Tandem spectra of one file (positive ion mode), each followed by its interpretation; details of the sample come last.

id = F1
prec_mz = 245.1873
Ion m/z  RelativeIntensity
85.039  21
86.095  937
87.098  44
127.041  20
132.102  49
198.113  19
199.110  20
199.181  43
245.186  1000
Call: The ion is C12H25N2O3+. A better scan would help confirm this. Observed at 2.3 min.

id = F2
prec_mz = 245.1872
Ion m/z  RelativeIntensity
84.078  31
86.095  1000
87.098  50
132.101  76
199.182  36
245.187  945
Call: The ion is C12H25N2O3+. A better scan would help confirm this. Observed at 2.3 min.

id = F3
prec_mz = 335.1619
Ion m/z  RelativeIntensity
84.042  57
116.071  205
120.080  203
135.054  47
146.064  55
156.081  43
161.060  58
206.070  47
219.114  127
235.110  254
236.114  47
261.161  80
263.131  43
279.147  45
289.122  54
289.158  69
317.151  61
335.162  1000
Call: Precursor loses H2O to 317.151, C2H2O3 to 261.161. Fragments with one fitting formula: 156.081 C11H10N+, 116.071 C5H10NO2+. Observed at 2.3 min.

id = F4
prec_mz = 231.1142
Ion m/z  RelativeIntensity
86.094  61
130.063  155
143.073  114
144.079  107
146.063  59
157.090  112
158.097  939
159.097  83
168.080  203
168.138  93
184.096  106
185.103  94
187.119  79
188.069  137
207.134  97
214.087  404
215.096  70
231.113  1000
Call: [M+H]+ of C13H14N2O2; best candidate, uncertain: Tetrahydroharman-3-carboxylic acid, CC1NC(C(=O)O)Cc2c1[nH]c1ccccc21. Class: Harmala alkaloids. A better scan would help confirm this. Observed at 2.4 min.
Peak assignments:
143.073: C10H9N+•
158.097: C11H12N+ loss of C2H3NO2
168.080: C12H10N+ loss of CH5NO2
214.087: C13H12NO2+ loss of NH3
231.113: C13H15N2O2+ precursor
Chance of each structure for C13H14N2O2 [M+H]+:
0.70 Tetrahydroharman-3-carboxylic acid, CC1NC(C(=O)O)Cc2c1[nH]c1ccccc21
0.30 none of these

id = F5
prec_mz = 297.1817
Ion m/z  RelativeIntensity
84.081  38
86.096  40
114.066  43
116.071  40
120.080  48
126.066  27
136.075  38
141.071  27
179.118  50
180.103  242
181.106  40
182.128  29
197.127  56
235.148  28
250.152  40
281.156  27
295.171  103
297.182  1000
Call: Tentative composition C15H25N2O4+. Observed at 2.4 min.

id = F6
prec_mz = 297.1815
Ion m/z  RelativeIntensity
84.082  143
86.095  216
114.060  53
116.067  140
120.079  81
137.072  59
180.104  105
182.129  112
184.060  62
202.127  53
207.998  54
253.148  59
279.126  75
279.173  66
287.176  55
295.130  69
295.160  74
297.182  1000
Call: Tentative composition C15H25N2O4+. This ion alone may not settle the call. Observed at 2.4 min.

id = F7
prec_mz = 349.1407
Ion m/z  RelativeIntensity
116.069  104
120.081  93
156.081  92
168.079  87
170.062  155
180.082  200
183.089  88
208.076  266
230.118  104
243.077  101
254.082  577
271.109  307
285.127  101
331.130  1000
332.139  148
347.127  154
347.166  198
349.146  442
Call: Tentative composition C17H21N2O6+. A better scan would help confirm this. Observed at 2.4 min.
Peak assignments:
120.081: C8H10N+
156.081: C11H10N+
208.076: C14H10NO+
230.118: C14H16NO2+
243.077: C13H11N2O3+
254.082: C15H12NO3+ loss of C2H9NO3
271.109: C15H15N2O3+ loss of C2H6O3
331.130: C17H19N2O5+ loss of H2O

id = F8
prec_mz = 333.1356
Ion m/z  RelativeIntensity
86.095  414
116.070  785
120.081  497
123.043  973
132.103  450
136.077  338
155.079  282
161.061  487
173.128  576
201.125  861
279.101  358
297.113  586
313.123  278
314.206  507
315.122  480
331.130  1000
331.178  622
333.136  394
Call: Precursor loses 2 H2O to 297.113. Fragments with one fitting formula: 120.081 C8H10N+, 116.070 C5H10NO2+. Commonly read as 120.081 (phenylalanine immonium), though other structures fit. Observed at 2.4 min.

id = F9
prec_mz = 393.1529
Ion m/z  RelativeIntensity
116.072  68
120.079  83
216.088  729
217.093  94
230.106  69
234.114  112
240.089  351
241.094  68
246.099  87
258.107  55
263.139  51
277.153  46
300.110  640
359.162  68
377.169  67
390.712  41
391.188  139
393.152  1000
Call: [M+H]+ of C16H20N6O6; best candidate, uncertain: COC(=O)NC(C(=O)OC)C(O)Cc1c(C)nc2n(C)c3nc[nH]c3c(=O)n12. Observed at 2.4 min.
Peak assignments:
216.088: C10H10N5O+
246.099: C11H12N5O2+
263.139: C14H19N2O3+
300.110: C14H14N5O3+ loss of C2H7NO3
393.152: C16H21N6O6+ precursor
Chance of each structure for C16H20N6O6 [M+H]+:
0.62 COC(=O)NC(C(=O)OC)C(O)Cc1c(C)nc2n(C)c3nc[nH]c3c(=O)n12
0.03 COC(=O)NC(CC(O)c1c(C)nc2n(C)c3nc[nH]c3c(=O)n12)C(=O)OC (in silico)
0.35 none of these

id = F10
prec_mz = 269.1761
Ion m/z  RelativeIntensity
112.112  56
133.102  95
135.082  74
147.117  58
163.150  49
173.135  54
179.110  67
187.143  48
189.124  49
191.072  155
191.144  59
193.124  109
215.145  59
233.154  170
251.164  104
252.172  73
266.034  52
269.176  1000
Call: The ion is C15H25O4+. A better scan would help confirm this. Observed at 2.5 min.

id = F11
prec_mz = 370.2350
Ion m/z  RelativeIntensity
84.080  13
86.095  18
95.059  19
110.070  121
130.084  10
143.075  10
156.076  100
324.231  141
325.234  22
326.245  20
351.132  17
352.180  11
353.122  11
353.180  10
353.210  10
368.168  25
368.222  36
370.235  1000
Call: Tentative composition C18H32N3O5+. A better scan would help confirm this. Observed at 2.5 min.

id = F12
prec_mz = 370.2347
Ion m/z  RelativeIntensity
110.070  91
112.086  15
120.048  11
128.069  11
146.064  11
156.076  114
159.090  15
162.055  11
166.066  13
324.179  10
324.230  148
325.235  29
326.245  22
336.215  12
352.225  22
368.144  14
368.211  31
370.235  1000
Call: Tentative composition C18H32N3O5+. A better scan would help confirm this. Observed at 2.5 min.
Peak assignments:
110.070: C5H8N3+
112.086: C5H10N3+
156.076: C6H10N3O2+
162.055: C9H8NO2+
166.066: C12H8N+
324.179: C17H26NO5+ loss of CH6N2
326.245: C17H32N3O3+ loss of CO2
352.225: C18H30N3O4+ loss of H2O
370.235: C18H32N3O5+ precursor

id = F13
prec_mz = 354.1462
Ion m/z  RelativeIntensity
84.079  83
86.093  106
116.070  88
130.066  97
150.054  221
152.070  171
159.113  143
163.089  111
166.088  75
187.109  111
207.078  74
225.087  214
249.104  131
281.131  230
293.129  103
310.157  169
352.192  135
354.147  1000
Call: Fragments with one fitting formula: 130.066 C9H8N+. Commonly read as 130.066 (indole methylene), though other structures fit. Observed at 2.5 min.

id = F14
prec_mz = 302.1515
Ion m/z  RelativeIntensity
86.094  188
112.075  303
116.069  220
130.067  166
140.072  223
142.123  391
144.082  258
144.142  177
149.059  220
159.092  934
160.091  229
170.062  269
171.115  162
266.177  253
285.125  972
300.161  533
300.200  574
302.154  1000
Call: Precursor loses NH3 to 285.125. Fragments with one fitting formula: 142.123 C8H16NO+. Observed at 2.5 min.

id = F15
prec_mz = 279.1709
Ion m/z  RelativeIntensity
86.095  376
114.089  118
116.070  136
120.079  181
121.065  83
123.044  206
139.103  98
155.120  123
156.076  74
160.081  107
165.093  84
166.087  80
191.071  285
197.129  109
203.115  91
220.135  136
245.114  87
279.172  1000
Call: Fragments with one fitting formula: 121.065 C8H9O+, 116.070 C5H10NO2+. Observed at 2.5 min.

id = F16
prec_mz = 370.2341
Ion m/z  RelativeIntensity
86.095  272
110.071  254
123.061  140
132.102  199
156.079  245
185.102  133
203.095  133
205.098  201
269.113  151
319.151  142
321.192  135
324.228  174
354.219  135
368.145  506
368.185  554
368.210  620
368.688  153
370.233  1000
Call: Tentative composition C18H32N3O5+. A better scan would help confirm this. Observed at 2.5 min.

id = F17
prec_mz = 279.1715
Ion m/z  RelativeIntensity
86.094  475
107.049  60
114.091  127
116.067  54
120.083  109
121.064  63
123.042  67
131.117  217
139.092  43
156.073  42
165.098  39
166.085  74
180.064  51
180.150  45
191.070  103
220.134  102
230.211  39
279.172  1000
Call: Ion C15H23N2O3+, likely [M+H]+ of C15H22N2O3; structure open. Observed at 2.5 min.

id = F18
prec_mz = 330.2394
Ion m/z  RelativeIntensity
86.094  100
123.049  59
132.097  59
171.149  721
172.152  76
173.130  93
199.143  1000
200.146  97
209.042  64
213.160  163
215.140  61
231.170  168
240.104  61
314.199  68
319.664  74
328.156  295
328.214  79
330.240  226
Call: Ion C16H32N3O4+, likely [M+H]+ of C16H31N3O4; structure open. A better scan would help confirm this. Observed at 2.5 min.
Peak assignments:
171.149: C9H19N2O+
199.143: C10H19N2O2+
213.160: C11H21N2O2+
215.140: C10H19N2O3+
231.170: C11H23N2O3+ loss of C5H9NO
330.240: C16H32N3O4+ precursor
Chance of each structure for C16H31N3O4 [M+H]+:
0.07 Ile-Val-Val, CCC(C)C(N)C(=O)NC(C(=O)NC(C(=O)O)C(C)C)C(C)C
0.05 Leu-Val-Val, CC(C)CC(N)C(=O)NC(C(=O)NC(C(=O)O)C(C)C)C(C)C
0.88 none of these

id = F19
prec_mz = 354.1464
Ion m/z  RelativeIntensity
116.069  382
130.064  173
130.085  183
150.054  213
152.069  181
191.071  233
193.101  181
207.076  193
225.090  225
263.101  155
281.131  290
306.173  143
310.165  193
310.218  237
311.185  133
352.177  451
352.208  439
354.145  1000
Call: Unassigned. Observed at 2.5 min.

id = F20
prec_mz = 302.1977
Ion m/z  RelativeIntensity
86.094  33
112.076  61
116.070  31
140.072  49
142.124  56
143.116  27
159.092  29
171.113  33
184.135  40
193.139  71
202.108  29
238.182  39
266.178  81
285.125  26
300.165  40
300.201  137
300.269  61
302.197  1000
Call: Tentative composition C15H28NO5+. This spectrum alone may not be enough to confirm it. Observed at 2.6 min.

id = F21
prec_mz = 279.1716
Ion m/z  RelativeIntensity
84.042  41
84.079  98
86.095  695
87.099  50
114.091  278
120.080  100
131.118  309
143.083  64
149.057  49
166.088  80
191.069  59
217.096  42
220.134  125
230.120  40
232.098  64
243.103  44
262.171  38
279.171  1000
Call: Ion C15H23N2O3+, likely [M+H]+ of C15H22N2O3; structure open. Observed at 2.6 min.

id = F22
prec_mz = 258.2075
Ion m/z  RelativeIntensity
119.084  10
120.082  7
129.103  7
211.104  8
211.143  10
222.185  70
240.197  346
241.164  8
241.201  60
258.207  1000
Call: The ion is C14H28NO3+. A better scan would help confirm this. Observed at 2.6 min.

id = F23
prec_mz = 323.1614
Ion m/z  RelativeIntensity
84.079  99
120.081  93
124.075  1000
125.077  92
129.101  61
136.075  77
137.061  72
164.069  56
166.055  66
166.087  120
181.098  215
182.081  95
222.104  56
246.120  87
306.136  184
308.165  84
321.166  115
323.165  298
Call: Ion C16H23N2O5+, likely [M+H]+ of C16H22N2O5; structure open. Observed at 2.6 min.
Peak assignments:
120.081: C8H10N+
124.075: C7H10NO+
129.101: C6H13N2O+
136.075: C8H10NO+
137.061: C8H9O2+
166.087: C9H12NO2+
181.098: C9H13N2O2+
182.081: C9H12NO3+

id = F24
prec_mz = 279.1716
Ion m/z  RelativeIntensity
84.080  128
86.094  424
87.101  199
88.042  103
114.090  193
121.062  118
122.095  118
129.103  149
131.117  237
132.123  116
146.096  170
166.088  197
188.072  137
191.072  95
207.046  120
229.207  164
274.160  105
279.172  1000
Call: Fragments with one fitting formula: 146.096 C10H12N+, 129.103 C6H13N2O+, 84.080 C5H10N+. Commonly read as 84.080 (lysine or pipecolate immonium), though other structures fit. Observed at 2.6 min.

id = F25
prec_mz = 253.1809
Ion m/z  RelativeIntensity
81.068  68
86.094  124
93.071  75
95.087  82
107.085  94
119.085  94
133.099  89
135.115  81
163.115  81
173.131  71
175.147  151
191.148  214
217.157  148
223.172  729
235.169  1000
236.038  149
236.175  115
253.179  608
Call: The ion is C15H25O3+. Observed at 2.6 min.

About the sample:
Source: Mus musculus
MS platform: maXis
Preparation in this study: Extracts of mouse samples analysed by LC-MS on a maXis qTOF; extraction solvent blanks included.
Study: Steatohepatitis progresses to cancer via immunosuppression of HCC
Tags: HCC, NAFLD, NASH
Accession: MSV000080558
